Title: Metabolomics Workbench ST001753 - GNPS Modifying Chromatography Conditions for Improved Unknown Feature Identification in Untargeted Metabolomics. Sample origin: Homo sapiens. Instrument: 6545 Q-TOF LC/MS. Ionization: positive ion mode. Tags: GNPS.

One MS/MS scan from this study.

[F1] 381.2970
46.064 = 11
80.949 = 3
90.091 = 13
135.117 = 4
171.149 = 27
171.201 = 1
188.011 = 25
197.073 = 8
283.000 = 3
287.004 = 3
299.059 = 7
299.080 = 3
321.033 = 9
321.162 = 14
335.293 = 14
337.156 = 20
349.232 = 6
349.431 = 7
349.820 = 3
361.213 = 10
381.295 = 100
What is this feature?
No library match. Formula: undetermined. Losses from the precursor: CH2O2 to 335.293. By mass alone: 135.117 C10H15+, 90.091 C4H12NO+.
